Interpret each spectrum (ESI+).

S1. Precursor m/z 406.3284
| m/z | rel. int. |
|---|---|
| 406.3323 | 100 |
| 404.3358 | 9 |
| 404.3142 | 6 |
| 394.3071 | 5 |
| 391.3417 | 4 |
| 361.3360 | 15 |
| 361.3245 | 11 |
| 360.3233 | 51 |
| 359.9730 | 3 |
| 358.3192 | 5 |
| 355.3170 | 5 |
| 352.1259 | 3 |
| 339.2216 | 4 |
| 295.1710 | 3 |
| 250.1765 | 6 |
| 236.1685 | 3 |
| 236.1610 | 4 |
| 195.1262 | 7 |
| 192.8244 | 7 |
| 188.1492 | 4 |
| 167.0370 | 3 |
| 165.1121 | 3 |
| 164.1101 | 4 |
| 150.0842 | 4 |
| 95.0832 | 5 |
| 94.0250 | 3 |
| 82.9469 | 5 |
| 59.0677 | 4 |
Losses from the precursor: CH2O2 to 360.3233. Tentative composition C25H44NO3+. This scan alone may not settle the call. RT 655 s.

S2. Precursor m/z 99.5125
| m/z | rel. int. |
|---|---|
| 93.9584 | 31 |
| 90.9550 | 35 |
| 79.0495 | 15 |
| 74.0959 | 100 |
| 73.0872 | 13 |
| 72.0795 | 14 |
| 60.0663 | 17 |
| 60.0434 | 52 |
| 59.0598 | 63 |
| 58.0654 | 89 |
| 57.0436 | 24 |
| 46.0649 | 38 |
No confident match or formula. RT 655 s.

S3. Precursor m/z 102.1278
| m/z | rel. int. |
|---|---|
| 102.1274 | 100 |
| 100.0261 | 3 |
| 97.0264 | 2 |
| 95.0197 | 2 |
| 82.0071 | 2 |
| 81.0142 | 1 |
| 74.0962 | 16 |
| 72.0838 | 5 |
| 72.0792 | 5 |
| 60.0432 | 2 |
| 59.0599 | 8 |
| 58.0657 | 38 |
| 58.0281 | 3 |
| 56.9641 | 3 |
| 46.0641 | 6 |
Losses from the precursor: C2H4 to 74.0962. [M+H]+ of C6H15N; best candidate, uncertain: Triethylamine, CCN(CC)CC. Class: Organonitrogen compounds. This scan alone may not settle the call. Confidence 0.60. RT 656 s.
Possible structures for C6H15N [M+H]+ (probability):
  0.60 Triethylamine, CCN(CC)CC
  0.40 something else

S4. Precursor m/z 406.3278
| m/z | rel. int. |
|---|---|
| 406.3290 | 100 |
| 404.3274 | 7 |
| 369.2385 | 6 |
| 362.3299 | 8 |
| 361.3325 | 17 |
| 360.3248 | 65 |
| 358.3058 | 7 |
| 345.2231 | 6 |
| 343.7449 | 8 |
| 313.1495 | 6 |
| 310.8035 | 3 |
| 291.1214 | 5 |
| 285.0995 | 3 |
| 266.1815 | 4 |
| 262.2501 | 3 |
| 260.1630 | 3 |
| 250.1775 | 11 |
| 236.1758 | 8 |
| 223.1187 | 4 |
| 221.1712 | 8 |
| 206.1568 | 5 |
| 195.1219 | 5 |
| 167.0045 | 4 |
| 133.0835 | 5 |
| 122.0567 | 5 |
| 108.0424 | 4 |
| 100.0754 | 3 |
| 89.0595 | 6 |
C23H45NNaO3+; most likely C23H45NO3 as [M+Na]+. No structure assigned. Another ion of the same compound would help confirm this. Confidence 0.87. RT 656 s.

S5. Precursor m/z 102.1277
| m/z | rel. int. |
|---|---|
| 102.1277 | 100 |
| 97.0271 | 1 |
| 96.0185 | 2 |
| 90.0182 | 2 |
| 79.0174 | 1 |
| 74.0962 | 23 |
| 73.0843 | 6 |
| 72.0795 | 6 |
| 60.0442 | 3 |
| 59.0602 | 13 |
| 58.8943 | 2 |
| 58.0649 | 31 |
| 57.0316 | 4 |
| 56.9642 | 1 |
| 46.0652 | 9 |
Losses from the precursor: C2H4 to 74.0962, C4H8 to 46.0652. [M+H]+ of C6H15N; best candidate, uncertain: Triethylamine, CCN(CC)CC. Class: Organonitrogen compounds. This scan alone may not settle the call. Confidence 0.60. RT 657 s.
Possible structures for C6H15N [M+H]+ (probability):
  0.60 Triethylamine, CCN(CC)CC
  0.40 something else

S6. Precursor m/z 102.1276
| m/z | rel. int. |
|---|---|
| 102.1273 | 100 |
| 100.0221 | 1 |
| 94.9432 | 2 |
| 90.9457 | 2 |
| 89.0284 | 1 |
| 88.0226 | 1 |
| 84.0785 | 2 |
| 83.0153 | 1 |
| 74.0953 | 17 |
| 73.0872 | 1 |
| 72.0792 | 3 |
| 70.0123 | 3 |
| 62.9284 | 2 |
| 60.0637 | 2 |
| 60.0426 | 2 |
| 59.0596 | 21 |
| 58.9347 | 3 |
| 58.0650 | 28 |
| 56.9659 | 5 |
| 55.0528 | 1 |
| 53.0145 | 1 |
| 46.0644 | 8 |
Losses from the precursor: C4H8 to 46.0644. Composition C6H16N+; not identified further. This scan alone may not settle the call. RT 658 s.

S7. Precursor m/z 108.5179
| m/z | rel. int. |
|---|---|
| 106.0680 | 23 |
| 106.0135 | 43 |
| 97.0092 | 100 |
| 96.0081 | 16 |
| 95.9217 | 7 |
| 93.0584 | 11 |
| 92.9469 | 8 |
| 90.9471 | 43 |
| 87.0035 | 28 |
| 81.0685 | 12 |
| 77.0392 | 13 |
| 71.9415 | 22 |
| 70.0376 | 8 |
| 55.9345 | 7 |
No confident match or formula. RT 659 s.

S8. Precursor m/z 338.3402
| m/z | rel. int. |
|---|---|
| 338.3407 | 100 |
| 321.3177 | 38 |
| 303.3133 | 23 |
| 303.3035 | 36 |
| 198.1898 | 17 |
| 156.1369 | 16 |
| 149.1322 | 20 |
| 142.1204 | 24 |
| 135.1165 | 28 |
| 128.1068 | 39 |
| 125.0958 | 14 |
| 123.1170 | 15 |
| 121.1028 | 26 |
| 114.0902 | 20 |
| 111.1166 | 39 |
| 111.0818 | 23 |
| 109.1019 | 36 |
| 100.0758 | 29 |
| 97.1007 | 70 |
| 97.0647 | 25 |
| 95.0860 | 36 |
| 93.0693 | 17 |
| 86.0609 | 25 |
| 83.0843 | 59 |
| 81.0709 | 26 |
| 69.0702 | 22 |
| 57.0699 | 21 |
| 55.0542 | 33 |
Losses from the precursor: H2O + NH3 to 303.3035. Tentatively the lipid FA 22:1 amide (C22H43NO, [M+H]+). Confidence 0.57. RT 660 s.

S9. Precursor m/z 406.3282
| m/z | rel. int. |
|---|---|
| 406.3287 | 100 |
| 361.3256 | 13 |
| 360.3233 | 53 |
Losses from the precursor: CH2O2 to 360.3233. Composition C25H44NO3+; not identified further. This scan alone may not settle the call. RT 660 s.

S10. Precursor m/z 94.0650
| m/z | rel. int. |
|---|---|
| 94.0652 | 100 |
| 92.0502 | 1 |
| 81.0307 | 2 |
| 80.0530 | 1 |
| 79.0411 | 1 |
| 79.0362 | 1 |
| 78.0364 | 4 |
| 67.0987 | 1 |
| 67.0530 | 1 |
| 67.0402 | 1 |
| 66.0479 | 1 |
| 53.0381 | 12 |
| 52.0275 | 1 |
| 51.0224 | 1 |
Composition C6H8N+; not identified further. This scan alone may not settle the call. Confidence 0.98. RT 662 s.

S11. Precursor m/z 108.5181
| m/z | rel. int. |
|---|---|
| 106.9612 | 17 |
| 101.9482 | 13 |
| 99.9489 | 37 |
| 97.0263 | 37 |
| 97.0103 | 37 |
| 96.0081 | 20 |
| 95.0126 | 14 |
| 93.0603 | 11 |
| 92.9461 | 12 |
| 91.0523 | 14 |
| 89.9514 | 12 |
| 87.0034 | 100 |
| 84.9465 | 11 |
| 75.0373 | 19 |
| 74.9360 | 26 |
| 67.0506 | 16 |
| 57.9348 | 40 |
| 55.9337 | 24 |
Unknown. RT 665 s.

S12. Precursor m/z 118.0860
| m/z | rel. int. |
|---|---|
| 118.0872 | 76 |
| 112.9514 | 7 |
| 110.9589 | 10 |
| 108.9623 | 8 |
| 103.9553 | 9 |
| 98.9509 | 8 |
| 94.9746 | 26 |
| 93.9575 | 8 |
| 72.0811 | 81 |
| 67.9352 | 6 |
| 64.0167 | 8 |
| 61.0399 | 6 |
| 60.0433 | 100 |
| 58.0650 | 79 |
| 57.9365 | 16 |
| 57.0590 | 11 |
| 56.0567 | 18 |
Losses from the precursor: CH2O2 to 72.0811, C2H4O2 to 58.0650. Composition C5H12NO2+; not identified further. RT 666 s.

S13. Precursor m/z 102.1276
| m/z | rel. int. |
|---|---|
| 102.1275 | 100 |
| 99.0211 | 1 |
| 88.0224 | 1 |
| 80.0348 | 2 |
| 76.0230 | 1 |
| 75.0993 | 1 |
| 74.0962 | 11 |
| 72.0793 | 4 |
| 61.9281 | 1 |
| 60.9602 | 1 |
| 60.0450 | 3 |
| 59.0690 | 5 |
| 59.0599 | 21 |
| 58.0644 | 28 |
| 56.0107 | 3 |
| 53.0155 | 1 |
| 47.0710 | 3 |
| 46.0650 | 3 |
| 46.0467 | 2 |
Losses from the precursor: C2H4 to 74.0962, C4H8 to 46.0650. [M+H]+ of C6H15N; best candidate, uncertain: Triethylamine, CCN(CC)CC. Class: Organonitrogen compounds. This scan alone may not settle the call. Confidence 0.61. RT 668 s.
Possible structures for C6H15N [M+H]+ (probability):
  0.61 Triethylamine, CCN(CC)CC
  0.39 something else

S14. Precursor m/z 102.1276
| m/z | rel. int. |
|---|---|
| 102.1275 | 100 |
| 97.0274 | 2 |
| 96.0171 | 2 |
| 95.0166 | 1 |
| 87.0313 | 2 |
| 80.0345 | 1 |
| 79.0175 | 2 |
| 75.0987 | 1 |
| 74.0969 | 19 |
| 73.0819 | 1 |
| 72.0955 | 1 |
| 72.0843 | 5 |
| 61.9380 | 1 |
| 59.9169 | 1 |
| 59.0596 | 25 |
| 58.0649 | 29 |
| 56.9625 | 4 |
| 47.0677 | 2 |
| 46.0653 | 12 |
Losses from the precursor: C2H4 to 74.0969, C4H8 to 46.0653. [M+H]+ of C6H15N; best candidate, uncertain: Triethylamine, CCN(CC)CC. Class: Organonitrogen compounds. This scan alone may not settle the call. Confidence 0.61. RT 669 s.
Possible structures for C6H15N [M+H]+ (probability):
  0.61 Triethylamine, CCN(CC)CC
  0.39 something else

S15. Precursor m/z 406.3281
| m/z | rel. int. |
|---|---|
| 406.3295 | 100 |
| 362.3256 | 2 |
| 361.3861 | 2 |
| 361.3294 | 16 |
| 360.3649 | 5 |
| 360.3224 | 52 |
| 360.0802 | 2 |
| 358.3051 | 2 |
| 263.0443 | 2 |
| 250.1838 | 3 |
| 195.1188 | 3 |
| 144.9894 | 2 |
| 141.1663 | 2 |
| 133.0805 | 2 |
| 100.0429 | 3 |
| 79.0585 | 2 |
Losses from the precursor: CH2O2 to 360.3224. Composition C25H44NO3+; not identified further. This scan alone may not settle the call. RT 671 s.

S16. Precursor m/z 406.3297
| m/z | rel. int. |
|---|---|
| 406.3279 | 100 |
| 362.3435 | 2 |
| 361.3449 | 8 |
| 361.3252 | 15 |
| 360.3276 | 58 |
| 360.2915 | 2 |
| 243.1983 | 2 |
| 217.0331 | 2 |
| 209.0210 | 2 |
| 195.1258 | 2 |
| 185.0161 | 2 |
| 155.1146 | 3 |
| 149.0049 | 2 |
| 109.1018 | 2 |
Composition C23H45NNaO3+; not identified further. Another ion of the same compound would help confirm this. RT 673 s.

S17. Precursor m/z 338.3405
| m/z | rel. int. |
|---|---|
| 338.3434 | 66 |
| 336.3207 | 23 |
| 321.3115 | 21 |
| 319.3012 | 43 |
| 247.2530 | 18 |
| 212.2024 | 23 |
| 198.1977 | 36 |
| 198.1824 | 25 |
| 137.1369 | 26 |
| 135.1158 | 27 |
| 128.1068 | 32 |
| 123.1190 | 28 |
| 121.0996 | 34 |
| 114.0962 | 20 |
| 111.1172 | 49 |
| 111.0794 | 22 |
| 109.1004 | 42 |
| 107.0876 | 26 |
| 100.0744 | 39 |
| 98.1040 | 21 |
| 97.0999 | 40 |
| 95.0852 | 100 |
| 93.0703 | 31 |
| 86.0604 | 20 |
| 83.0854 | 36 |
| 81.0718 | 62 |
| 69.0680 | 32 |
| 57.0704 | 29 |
Composition C22H44NO+; not identified further. RT 674 s.

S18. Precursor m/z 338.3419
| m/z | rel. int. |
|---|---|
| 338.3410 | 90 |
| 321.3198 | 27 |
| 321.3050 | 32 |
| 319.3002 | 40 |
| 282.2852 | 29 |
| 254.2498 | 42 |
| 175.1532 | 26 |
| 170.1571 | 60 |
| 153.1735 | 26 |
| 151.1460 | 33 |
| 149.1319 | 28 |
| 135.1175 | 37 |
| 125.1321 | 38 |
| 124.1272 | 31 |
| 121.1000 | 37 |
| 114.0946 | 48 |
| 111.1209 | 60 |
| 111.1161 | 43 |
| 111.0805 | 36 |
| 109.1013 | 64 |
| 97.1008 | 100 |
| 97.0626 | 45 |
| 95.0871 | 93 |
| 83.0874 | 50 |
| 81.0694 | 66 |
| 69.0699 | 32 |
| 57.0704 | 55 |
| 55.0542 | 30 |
Tentatively the lipid FA 22:1 amide (C22H43NO, [M+H]+). RT 675 s.

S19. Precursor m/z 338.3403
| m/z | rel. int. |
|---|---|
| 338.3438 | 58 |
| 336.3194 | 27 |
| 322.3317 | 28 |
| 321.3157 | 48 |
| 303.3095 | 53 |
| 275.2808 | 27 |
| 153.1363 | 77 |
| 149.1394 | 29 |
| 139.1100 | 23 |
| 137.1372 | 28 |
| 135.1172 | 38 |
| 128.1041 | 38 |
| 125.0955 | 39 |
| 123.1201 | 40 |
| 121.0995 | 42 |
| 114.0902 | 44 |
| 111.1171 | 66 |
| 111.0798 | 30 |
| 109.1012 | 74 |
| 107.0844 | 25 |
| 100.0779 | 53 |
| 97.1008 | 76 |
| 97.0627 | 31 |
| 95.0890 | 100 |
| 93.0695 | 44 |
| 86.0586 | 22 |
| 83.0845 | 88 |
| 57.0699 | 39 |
Losses from the precursor: NH3 to 321.3157. Composition C22H44NO+; not identified further. RT 676 s.

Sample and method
Species: Dictyotales
MS platform: UHPLC-ESI-MS qTof
Preparation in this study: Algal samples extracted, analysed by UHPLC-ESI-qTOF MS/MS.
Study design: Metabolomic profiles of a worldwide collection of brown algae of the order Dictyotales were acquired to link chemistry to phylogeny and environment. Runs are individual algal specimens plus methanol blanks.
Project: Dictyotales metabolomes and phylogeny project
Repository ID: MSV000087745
